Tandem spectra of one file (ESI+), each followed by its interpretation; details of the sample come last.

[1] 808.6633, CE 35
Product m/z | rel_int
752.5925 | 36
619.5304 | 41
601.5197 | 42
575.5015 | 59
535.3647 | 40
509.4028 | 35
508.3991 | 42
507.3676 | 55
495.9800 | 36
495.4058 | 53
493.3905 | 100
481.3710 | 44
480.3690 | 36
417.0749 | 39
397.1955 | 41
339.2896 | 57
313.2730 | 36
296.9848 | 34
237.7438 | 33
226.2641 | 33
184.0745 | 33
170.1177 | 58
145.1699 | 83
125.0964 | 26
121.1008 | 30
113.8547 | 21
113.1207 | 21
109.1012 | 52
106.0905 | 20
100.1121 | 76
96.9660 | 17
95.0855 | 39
By mass alone: 170.1177 C9H16NO2+, 145.1699 C8H21N2+, 125.0964 C8H13O+, 121.1008 C9H13+, 109.1012 C8H13+, 100.1121 C6H14N+, 95.0855 C7H11+. RT = 8.0 min

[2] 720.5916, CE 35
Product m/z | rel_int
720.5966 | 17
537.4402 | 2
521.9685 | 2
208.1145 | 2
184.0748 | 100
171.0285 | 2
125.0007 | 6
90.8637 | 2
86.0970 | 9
Probably PC O-32:0, C40H82NO7P, as [M+H]+. Confidence 0.85. RT = 8.0 min.
Annotated peaks: 86.0970 C5H12N+; 125.0007 C2H6O4P+; 184.0748 C12H10NO+; 720.5966 C40H83NO7P+ precursor

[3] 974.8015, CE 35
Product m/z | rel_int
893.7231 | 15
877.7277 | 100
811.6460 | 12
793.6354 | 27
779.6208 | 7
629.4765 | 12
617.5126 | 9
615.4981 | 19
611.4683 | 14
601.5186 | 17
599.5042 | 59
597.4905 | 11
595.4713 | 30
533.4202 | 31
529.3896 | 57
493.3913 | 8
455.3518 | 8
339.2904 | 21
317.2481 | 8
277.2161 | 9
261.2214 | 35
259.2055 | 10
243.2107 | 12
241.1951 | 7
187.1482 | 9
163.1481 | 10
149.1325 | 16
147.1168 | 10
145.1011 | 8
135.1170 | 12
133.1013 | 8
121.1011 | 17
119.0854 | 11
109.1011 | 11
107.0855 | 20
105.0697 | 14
By mass alone: 163.1481 C12H19+, 149.1325 C11H17+, 147.1168 C11H15+, 145.1011 C11H13+, 135.1170 C10H15+, 133.1013 C10H13+, 121.1011 C9H13+, 119.0854 C9H11+, 109.1011 C8H13+, 107.0855 C8H11+, 105.0697 C8H9+. RT = 8.0 min

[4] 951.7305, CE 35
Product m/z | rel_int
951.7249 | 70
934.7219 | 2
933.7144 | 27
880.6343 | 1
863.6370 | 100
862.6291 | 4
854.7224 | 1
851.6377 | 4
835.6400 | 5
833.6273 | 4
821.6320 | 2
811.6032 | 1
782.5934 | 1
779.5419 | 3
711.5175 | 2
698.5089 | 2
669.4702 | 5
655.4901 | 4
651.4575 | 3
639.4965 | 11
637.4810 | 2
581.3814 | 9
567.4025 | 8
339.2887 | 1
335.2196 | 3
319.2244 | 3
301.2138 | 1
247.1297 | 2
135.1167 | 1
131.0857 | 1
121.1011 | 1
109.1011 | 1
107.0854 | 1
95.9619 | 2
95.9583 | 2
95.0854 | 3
Ion formula probably C57H100NaO9+. RT = 8.0 min.
Annotated peaks: 581.3814 C34H54NaO6+; 655.4901 C39H68NaO6+; 833.6273 C51H86NaO7+; 835.6400 C51H88NaO7+; 851.6377 C51H88NaO8+; 863.6370 C52H88NaO8+ (C5H12O lost); 933.7144 C57H98NaO8+ (H2O lost); 951.7249 C57H100NaO9+ precursor

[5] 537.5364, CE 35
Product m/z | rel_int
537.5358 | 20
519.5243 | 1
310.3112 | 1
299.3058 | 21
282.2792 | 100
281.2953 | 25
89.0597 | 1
Likely N-[2-(hexadecanoylamino)ethyl]hexadecanamide, CCCCCCCCCCCCCCCC(=O)NCCNC(=O)CCCCCCCCCCCCCCC or a close isomer (C34H68N2O2, [M+H]+). Class: Fatty Acyls. Confidence 0.73. RT = 8.0 min.
Annotated peaks: 281.2953 C18H37N2+; 282.2792 C18H36NO+; 299.3058 C18H39N2O+; 537.5358 C34H69N2O2+ precursor
Possible structures for C34H68N2O2 [M+H]+ (probability): N-[2-(hexadecanoylamino)ethyl]hexadecanamide, CCCCCCCCCCCCCCCC(=O)NCCNC(=O)CCCCCCCCCCCCCCC (0.73); 2-hexyl-N-[2-(2-hexyldecanoylamino)ethyl]decanamide, CCCCCCCCC(CCCCCC)C(=O)NCCNC(=O)C(CCCCCC)CCCCCCCC (0.04); none of these (0.23)

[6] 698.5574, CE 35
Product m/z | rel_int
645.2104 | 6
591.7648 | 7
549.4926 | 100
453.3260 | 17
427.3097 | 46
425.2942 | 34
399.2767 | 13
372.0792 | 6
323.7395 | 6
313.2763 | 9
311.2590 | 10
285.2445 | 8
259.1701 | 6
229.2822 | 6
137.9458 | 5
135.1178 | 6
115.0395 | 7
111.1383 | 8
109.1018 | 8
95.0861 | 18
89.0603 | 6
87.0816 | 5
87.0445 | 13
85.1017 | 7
Ion formula probably C40H76NO8+. RT = 8.0 min

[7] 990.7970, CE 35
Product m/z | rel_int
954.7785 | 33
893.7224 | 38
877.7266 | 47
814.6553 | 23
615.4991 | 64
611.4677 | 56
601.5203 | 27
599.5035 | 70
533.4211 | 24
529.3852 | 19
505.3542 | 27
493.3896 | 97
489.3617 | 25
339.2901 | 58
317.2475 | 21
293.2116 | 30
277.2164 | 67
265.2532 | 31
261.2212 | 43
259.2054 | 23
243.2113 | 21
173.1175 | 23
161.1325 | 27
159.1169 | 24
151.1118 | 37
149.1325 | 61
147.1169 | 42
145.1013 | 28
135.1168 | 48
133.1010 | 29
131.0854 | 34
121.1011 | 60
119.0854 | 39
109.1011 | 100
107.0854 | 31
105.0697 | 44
By mass alone: 173.1175 C9H17O3+, 161.1325 C12H17+, 159.1169 C12H15+, 151.1118 C10H15O+, 149.1325 C11H17+, 147.1169 C11H15+, 145.1013 C11H13+, 135.1168 C10H15+, 133.1010 C10H13+, 131.0854 C10H11+, 121.1011 C9H13+, 119.0854 C9H11+, 109.1011 C8H13+, 107.0854 C8H11+, 105.0697 C8H9+. RT = 8.0 min

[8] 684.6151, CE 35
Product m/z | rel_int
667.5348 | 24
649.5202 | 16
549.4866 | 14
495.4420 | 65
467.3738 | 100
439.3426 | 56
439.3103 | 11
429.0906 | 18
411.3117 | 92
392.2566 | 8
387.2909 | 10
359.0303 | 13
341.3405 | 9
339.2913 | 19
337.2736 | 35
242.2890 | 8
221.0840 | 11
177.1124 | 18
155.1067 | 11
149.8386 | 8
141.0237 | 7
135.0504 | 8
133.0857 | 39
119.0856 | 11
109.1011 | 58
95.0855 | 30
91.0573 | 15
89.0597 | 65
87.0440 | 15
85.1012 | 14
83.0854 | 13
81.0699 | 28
Ion formula probably C41H82NO6+. Confidence 0.82. The spectrum may be mixed. RT = 8.0 min.
Annotated peaks: 81.0699 C6H9+; 83.0854 C6H11+; 85.1012 C6H13+; 87.0440 C4H7O2+; 95.0855 C7H11+; 109.1011 C8H13+; 119.0856 C9H11+; 155.1067 C9H15O2+; 337.2736 C21H37O3+; 339.2913 C24H37N+•; 341.3405 C22H45O2+; 495.4420 C31H59O4+

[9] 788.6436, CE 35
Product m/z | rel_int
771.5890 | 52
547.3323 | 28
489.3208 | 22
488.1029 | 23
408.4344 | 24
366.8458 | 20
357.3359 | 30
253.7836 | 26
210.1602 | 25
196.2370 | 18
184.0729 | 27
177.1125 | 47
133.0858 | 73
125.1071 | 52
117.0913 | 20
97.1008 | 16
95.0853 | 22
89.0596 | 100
By mass alone: 133.0858 C6H13O3+, 125.1071 C7H13N2+, 117.0913 C6H13O2+, 97.1008 C7H13+, 95.0853 C7H11+, 89.0596 C4H9O2+. The spectrum may be mixed. RT = 8.1 min

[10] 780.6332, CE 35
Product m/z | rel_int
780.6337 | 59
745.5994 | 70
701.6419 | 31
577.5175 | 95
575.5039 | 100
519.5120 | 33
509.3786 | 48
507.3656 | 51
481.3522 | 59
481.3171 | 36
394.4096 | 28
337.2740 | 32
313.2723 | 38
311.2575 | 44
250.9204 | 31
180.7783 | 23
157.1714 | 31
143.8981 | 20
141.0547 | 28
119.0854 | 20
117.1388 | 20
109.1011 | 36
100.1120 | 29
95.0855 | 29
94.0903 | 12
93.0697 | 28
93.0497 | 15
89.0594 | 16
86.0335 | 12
By mass alone: 141.0547 C7H9O3+, 119.0854 C9H11+, 117.1388 C6H17N2+, 109.1011 C8H13+, 100.1120 C6H14N+, 95.0855 C7H11+, 93.0697 C7H9+, 89.0594 C4H9O2+. RT = 8.1 min

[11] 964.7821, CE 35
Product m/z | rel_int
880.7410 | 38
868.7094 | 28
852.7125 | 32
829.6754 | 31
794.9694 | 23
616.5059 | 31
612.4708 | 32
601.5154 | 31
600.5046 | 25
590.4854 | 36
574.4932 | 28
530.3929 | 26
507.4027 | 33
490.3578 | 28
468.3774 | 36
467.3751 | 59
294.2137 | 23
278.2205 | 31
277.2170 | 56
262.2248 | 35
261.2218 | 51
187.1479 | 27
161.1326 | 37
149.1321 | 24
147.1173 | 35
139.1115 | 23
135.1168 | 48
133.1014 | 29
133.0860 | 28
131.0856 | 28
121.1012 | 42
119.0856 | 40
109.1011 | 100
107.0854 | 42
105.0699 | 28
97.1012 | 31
Ion formula probably C57H106NO10+. Another ion of the same compound would help confirm this. Confidence 0.55. RT = 8.1 min.
Annotated peaks: 97.1012 C7H13+; 105.0699 C8H9+; 107.0854 C8H11+; 109.1011 C8H13+; 119.0856 C9H11+; 121.1012 C9H13+; 131.0856 C10H11+; 133.1014 C10H13+; 135.1168 C10H15+; 139.1115 C9H15O+; 147.1173 C11H15+; 149.1321 C11H17+; 161.1326 C12H17+; 187.1479 C14H19+; 261.2218 C18H29O+; 277.2170 C18H29O2+; 467.3751 C31H49NO2+•; 490.3578 C37H46+•; 507.4027 C31H55O5+; 574.4932 C37H66O4+•; 616.5059 C39H68O5+•; 829.6754 C48H93O10+; 880.7410 C56H98NO6+ (CH8O4 lost)

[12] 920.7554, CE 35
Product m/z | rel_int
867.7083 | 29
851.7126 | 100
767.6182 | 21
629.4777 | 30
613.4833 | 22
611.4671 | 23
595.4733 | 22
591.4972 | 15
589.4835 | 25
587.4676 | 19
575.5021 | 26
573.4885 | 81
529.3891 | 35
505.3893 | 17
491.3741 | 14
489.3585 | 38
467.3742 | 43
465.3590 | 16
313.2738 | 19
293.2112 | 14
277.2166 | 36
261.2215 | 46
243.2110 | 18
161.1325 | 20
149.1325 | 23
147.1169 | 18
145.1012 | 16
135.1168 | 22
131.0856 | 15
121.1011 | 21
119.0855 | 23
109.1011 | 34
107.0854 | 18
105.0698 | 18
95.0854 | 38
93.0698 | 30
Ion formula probably C55H102NO9+. Confidence 0.71. RT = 8.1 min.
Annotated peaks: 93.0698 C7H9+; 95.0854 C7H11+; 105.0698 C8H9+; 107.0854 C8H11+; 109.1011 C8H13+; 119.0855 C9H11+; 121.1011 C9H13+; 131.0856 C10H11+; 135.1168 C10H15+; 145.1012 C11H13+; 147.1169 C11H15+; 149.1325 C11H17+; 161.1325 C12H17+; 243.2110 C18H27+; 261.2215 C18H29O+; 277.2166 C18H29O2+; 293.2112 C18H29O3+; 313.2738 C19H37O3+; 467.3742 C28H51O5+; 489.3585 C30H49O5+; 491.3741 C30H51O5+; 505.3893 C31H53O5+; 573.4885 C37H65O4+; 575.5021 C37H67O4+; 587.4676 C37H63O5+; 589.4835 C37H65O5+; 591.4972 C37H67O5+; 867.7083 C55H95O7+ (2 H2O + NH3 lost)

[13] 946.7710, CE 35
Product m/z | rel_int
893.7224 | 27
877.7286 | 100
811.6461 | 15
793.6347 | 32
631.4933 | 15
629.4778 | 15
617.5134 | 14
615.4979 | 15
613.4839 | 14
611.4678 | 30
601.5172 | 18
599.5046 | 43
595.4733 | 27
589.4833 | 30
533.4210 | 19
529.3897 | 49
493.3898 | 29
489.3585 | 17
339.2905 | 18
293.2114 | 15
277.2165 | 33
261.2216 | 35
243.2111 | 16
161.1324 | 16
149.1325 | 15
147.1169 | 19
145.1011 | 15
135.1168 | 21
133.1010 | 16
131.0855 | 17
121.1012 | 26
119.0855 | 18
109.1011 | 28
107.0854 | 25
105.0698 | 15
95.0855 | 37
Ion formula probably C57H104NO9+. Confidence 0.72. RT = 8.1 min.
Annotated peaks: 95.0855 C7H11+; 105.0698 C8H9+; 107.0854 C8H11+; 109.1011 C8H13+; 119.0855 C9H11+; 121.1012 C9H13+; 131.0855 C10H11+; 133.1010 C10H13+; 135.1168 C10H15+; 145.1011 C11H13+; 147.1169 C11H15+; 149.1325 C11H17+; 161.1324 C12H17+; 243.2111 C18H27+; 261.2216 C18H29O+; 277.2165 C18H29O2+; 293.2114 C18H29O3+; 339.2905 C21H39O3+; 489.3585 C30H49O5+; 493.3898 C30H53O5+; 529.3897 C33H53O5+; 533.4210 C33H57O5+; 589.4833 C37H65O5+; 599.5046 C39H67O4+; 601.5172 C39H69O4+; 613.4839 C39H65O5+; 615.4979 C39H67O5+; 617.5134 C39H69O5+; 629.4778 C39H65O6+; 631.4933 C39H67O6+; 893.7224 C57H97O7+ (2 H2O + NH3 lost)

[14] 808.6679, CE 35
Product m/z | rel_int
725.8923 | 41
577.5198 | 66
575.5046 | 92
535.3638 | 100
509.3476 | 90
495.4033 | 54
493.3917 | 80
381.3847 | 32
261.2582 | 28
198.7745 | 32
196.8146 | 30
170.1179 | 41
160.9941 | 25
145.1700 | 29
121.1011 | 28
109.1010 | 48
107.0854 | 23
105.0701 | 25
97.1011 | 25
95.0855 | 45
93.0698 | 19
By mass alone: 170.1179 C9H16NO2+, 145.1700 C8H21N2+, 121.1011 C9H13+, 109.1010 C8H13+, 107.0854 C8H11+, 105.0701 C8H9+, 97.1011 C7H13+, 95.0855 C7H11+, 93.0698 C7H9+. RT = 8.1 min

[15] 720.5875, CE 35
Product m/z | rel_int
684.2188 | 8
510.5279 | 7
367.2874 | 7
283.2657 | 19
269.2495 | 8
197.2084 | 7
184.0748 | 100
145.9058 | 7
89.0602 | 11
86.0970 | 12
By mass alone: 89.0602 C4H9O2+, 86.0970 C5H12N+. RT = 8.1 min

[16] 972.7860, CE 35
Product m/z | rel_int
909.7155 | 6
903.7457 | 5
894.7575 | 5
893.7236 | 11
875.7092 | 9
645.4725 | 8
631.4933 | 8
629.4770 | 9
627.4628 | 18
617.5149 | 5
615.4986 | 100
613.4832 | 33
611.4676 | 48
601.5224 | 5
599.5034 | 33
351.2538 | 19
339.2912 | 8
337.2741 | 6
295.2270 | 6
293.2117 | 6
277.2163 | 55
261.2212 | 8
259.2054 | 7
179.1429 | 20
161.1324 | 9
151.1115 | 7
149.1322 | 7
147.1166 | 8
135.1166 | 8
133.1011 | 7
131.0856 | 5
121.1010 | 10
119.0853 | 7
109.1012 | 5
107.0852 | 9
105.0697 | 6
By mass alone: 161.1324 C12H17+, 151.1115 C10H15O+, 149.1322 C11H17+, 147.1166 C11H15+, 135.1166 C10H15+, 133.1011 C10H13+, 131.0856 C10H11+, 121.1010 C9H13+, 119.0853 C9H11+, 109.1012 C8H13+, 107.0852 C8H11+, 105.0697 C8H9+. RT = 8.1 min

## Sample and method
Organism or sample type: Homo sapiens
Instrument: Obitrap ID-X Tribrid
Sample metadata: clinical group: deceased body donor; time: 2-10 days (fresh, pre-placement); method: reversed-phase C18, positive ESI, lipidomics; material: tibial bone; decomposition stage: Fresh
Study: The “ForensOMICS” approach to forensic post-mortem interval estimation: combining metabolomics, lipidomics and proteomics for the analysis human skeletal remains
